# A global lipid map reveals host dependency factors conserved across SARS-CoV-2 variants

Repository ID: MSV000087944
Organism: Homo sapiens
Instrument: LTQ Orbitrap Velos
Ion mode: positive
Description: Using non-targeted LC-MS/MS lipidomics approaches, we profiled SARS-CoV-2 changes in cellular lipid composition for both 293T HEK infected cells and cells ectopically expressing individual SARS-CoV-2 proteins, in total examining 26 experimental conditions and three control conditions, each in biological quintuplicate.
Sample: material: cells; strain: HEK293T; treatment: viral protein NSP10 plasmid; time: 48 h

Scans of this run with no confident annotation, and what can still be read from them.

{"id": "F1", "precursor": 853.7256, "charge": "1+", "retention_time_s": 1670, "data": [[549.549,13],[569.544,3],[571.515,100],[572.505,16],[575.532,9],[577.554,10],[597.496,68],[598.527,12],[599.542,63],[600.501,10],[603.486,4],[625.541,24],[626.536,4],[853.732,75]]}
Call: Composition C53H98NaO6+; not identified further. A better scan would help confirm this.

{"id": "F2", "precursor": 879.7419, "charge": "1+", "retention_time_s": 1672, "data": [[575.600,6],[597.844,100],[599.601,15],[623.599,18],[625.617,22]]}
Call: Composition C55H100NaO6+; not identified further. A better scan would help confirm this. Much of the strong signal is not assigned to this ion.

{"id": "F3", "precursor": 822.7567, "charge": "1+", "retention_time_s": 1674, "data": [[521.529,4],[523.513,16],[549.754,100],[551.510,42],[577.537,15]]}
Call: Best ion formula, uncertain: C51H100NO6+. Much of the strong signal is not assigned to this ion.

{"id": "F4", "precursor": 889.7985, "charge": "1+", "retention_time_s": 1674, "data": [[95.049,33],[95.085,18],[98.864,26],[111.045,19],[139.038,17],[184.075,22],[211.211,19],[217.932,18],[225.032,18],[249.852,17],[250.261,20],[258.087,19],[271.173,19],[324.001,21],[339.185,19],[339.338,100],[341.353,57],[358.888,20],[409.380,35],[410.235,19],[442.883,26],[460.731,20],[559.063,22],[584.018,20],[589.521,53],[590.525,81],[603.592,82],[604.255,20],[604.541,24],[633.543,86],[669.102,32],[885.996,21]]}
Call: Best ion formula, uncertain: C55H105N2O6+. Another ion of the same compound would help confirm this.

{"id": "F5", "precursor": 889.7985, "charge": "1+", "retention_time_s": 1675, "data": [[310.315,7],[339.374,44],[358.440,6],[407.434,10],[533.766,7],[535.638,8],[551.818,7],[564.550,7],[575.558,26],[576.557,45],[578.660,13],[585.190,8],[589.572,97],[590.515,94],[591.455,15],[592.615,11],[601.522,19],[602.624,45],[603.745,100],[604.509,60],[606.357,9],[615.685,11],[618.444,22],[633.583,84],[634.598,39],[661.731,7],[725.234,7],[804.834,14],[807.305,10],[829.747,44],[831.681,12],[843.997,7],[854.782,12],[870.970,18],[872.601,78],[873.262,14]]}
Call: Best ion formula, uncertain: C55H105N2O6+. Another ion of the same compound would help confirm this.

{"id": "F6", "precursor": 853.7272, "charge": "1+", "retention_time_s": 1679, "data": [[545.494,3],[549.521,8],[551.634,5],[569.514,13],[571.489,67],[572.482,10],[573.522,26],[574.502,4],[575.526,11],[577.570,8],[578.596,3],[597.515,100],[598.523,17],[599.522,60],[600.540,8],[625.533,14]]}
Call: Composition C53H98NaO6+; not identified further. A better scan would help confirm this.

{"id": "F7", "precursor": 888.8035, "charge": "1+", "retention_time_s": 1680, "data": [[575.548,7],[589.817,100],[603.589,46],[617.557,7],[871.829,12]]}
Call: Best ion formula, uncertain: C56H106NO6+. A better scan would help confirm this. Much of the strong signal is not assigned to this ion.

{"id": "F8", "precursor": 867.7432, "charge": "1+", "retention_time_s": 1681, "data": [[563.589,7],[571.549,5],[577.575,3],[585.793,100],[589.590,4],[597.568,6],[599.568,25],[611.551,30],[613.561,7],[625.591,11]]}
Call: Composition C54H100NaO6+; not identified further. A better scan would help confirm this. Much of the strong signal is not assigned to this ion.

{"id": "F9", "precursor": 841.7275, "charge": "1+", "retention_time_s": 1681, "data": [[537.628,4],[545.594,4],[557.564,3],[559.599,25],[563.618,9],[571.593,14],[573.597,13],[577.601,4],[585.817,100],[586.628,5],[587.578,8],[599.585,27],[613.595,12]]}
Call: Composition C52H98NaO6+; not identified further. A better scan would help confirm this. Much of the strong signal is not assigned to this ion.

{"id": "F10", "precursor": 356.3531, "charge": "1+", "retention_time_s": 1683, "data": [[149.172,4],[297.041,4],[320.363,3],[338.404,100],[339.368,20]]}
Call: Composition C22H46NO2+; not identified further. Much of the strong signal is not assigned to this ion.

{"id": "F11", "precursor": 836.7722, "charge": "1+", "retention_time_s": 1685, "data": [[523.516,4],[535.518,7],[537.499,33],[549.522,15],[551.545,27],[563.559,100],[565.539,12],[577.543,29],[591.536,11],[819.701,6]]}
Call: Best ion formula, uncertain: C52H102NO6+. A better scan would help confirm this.

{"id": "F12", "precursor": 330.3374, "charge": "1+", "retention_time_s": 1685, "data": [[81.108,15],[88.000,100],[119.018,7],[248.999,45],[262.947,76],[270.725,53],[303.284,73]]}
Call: Best ion formula, uncertain: C20H44NO2+. Much of the strong signal is not assigned to this ion.

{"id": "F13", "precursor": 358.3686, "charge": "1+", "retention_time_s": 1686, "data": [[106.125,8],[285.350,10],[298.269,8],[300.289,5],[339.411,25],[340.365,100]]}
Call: Best ion formula, uncertain: C22H48NO2+. Much of the strong signal is not assigned to this ion.

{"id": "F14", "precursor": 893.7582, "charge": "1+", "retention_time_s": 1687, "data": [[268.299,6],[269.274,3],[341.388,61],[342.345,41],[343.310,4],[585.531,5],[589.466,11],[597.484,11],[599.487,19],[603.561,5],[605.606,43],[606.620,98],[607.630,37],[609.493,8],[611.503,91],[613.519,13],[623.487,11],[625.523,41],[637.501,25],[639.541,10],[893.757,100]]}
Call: Best ion formula, uncertain: C56H102NaO6+. A better scan would help confirm this.

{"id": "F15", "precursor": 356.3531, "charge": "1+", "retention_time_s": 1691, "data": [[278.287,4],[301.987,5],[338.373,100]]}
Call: Composition C22H46NO2+; not identified further. Much of the strong signal is not assigned to this ion.

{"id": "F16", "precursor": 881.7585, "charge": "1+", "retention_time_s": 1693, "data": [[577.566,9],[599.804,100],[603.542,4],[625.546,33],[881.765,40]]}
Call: Composition C55H102NaO6+; not identified further. A better scan would help confirm this. Much of the strong signal is not assigned to this ion.
